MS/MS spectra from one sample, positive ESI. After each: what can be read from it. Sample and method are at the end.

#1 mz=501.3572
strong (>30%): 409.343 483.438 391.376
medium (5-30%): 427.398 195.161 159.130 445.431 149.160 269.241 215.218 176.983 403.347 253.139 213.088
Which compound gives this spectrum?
The ion is C31H49O5+. This scan alone may not settle the call. Much of the strong signal is not assigned to this ion. RT = 95.3 min CE 35.

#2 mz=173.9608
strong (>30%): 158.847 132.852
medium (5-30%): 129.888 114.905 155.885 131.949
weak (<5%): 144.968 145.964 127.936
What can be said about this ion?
Reads as inorganic or metal-containing ion. RT = 106.0 min CE 35.

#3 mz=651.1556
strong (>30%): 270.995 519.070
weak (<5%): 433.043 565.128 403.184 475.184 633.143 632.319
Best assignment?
The ion is C29H31O17+. This scan alone may not settle the call. RT = 94.4 min CE 35.

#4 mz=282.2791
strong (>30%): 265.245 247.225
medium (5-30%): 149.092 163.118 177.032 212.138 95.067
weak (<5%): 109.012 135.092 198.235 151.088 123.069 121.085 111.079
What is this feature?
Best ion formula, uncertain: C18H36NO+. Much of the strong signal is not assigned to this ion. RT = 104.9 min CE 35.

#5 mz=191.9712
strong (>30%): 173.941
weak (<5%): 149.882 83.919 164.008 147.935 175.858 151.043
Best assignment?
Reads as inorganic or metal-containing ion. The spectrum may be mixed. RT = 106.7 min CE 35.

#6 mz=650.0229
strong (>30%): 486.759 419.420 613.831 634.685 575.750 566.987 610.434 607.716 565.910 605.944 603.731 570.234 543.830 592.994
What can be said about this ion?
Reads as inorganic or metal-containing ion. The spectrum may be mixed. RT = 105.8 min CE 35.

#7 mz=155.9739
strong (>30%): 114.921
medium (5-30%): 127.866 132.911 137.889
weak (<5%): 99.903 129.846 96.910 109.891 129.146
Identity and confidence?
Reads as inorganic or metal-containing ion. RT = 105.9 min CE 35.

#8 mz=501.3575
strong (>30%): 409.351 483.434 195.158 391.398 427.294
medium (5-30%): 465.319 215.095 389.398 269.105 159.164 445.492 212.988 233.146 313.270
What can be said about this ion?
The ion is C31H49O5+. This scan alone may not settle the call. Much of the strong signal is not assigned to this ion. RT = 94.8 min CE 35.

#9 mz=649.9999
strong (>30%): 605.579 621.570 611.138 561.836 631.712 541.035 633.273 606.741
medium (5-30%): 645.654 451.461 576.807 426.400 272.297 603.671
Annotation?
Reads as inorganic or metal-containing ion. RT = 105.9 min CE 35.

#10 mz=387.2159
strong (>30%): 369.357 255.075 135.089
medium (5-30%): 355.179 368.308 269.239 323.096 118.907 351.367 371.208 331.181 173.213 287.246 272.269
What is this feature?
Best ion formula, uncertain: C23H31O5+. This scan alone may not settle the call. Much of the strong signal is not assigned to this ion. RT = 92.2 min CE 35.

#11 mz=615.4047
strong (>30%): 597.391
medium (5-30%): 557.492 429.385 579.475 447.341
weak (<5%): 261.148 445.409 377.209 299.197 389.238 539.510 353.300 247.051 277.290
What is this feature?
Tentative formulas, best first: C32H59N2O7S+ (61% of fragment height). RT = 99.1 min CE 35.

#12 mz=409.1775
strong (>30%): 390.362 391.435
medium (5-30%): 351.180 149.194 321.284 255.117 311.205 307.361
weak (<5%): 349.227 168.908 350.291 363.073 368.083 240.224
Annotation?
Best ion formula, uncertain: C23H30KO4+. Another ion of the same compound would help confirm this. Much of the strong signal is not assigned to this ion. RT = 95.8 min CE 35.

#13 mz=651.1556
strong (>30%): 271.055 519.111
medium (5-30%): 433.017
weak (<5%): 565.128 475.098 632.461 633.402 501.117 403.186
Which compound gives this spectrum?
Best ion formula, uncertain: C29H31O17+. RT = 95.6 min CE 35.
Peak formulas, by exact mass: 519.111 = C24H23O13+
Structure candidates, most likely first: Malonylapiin, O=C(O)CC(=O)OCC1OC(Oc2cc(O)c3c(=O)cc(-c4ccc(O)cc4)oc3c2)C(OC2OCC(O)(CO)C2O)C(O)C1O as [M+H]+, p=0.22 | O=C(O)CC(=O)OCC1OC(Oc2cc3c(O)cc(O)cc3[o+]c2-c2ccc(O)cc2)C(OC2OCC(O)C(O)C2O)C(O)C1O as [M]+, p=0.05 | Apigenin 7-O-(6''-malonyl-apiosyl-glucoside), O=C(O)CC(=O)OCC1OC(OCC2OC(Oc3cc(O)c4c(=O)cc(-c5ccc(O)cc5)oc4c3)C(O)C(O)C2O)C(O)C1O as [M+H]+, p=0.05 | something else, p=0.68

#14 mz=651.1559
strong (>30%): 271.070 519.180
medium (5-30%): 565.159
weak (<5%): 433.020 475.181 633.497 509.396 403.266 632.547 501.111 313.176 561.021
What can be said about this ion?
The ion is C29H31O17+. This scan alone may not settle the call. Much of the strong signal is not assigned to this ion. RT = 97.9 min CE 35.

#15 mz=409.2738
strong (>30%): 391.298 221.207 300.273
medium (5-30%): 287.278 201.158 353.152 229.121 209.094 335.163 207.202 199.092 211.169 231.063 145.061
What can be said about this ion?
Best ion formula, uncertain: C27H37O3+. This scan alone may not settle the call. Much of the strong signal is not assigned to this ion. RT = 98.4 min CE 35.

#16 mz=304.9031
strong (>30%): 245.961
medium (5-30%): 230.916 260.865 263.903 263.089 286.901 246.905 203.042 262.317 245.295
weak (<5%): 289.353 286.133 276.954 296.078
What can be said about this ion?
Reads as inorganic or metal-containing ion. RT = 105.8 min CE 35.

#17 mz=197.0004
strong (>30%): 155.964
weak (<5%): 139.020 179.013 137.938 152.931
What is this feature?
Reads as inorganic or metal-containing ion. RT = 105.3 min CE 35.

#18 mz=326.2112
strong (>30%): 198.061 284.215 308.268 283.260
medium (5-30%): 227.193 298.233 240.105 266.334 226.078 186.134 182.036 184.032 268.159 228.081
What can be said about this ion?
Best ion formula, uncertain: C21H28NO2+. Much of the strong signal is not assigned to this ion. RT = 96.9 min CE 35.

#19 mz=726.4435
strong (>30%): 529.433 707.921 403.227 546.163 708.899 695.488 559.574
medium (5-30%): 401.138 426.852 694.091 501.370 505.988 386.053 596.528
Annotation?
Best ion formula, uncertain: C38H64NO12+. This scan alone may not settle the call. Much of the strong signal is not assigned to this ion. RT = 93.4 min CE 35.

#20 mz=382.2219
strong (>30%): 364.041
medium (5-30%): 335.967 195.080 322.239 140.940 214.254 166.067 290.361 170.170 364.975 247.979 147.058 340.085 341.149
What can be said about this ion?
Best ion formula, uncertain: C20H32NO6+. Much of the strong signal is not assigned to this ion. RT = 96.4 min CE 35.

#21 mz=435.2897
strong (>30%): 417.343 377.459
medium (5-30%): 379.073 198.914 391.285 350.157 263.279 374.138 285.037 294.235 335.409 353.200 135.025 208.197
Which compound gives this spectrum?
Best ion formula, uncertain: C29H39O3+. This scan alone may not settle the call. Much of the strong signal is not assigned to this ion. RT = 103.7 min CE 35.

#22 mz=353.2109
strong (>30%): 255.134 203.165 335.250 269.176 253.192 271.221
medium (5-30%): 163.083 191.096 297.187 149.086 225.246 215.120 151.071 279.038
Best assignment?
Best ion formula, uncertain: C23H29O3+. Much of the strong signal is not assigned to this ion. RT = 95.8 min CE 35.

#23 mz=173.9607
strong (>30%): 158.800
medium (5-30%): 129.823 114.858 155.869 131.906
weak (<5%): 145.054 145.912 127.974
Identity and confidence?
Reads as inorganic or metal-containing ion. RT = 106.7 min CE 35.

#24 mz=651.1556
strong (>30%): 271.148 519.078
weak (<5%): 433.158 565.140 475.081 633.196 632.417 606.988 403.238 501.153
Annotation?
The ion is C29H31O17+. This scan alone may not settle the call. RT = 93.2 min CE 35.
Peak formulas, by exact mass: 271.148 = C21H19+ | 519.078 = C23H19O14+

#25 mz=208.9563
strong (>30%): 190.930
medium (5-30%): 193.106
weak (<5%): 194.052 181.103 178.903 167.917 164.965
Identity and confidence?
Reads as inorganic or metal-containing ion. RT = 106.8 min CE 35.

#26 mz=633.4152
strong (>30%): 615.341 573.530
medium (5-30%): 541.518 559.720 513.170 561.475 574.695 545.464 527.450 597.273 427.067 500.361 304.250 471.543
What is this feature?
Best ion formula, uncertain: C40H57O6+. This scan alone may not settle the call. Much of the strong signal is not assigned to this ion. RT = 99.8 min CE 35.

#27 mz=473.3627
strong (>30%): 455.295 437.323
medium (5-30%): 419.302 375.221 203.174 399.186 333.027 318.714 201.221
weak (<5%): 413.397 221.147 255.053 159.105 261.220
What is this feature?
Best ion formula, uncertain: C30H49O4+. This scan alone may not settle the call. Much of the strong signal is not assigned to this ion. RT = 97.4 min CE 35.

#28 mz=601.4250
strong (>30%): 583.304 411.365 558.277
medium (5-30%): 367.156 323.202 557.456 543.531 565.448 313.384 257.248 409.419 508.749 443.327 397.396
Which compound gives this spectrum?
Best ion formula, uncertain: C40H57O4+. Much of the strong signal is not assigned to this ion. RT = 93.9 min CE 35.

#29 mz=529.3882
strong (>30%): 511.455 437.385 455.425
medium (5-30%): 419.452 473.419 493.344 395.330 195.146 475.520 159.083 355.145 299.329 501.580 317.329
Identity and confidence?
Best ion formula, uncertain: C33H53O5+. Much of the strong signal is not assigned to this ion. RT = 92.1 min CE 35.

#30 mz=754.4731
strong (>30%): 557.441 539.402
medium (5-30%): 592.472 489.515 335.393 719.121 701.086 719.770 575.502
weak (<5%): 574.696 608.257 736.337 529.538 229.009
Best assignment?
Best ion formula, uncertain: C40H68NO12+. Another ion of the same compound would help confirm this. RT = 97.3 min CE 35.
Peak formulas, by exact mass: 557.441 = C32H61O7+ | 575.502 = C37H67O4+

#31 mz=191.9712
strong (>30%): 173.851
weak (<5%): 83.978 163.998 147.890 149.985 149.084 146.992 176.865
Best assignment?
Reads as inorganic or metal-containing ion. RT = 106.0 min CE 35.

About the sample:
Listed for the study as a whole: Petroselinum crispum, blank sample
Instrument: LTQ-FT (Thermo Fisher Scientific)
Sample metadata: tissue: shoot; cultivar: Paramount; treatment: greenhouse grown, 34S labeled; organism: Petroselinum crispum
Project: LC-MS analysis of parsley
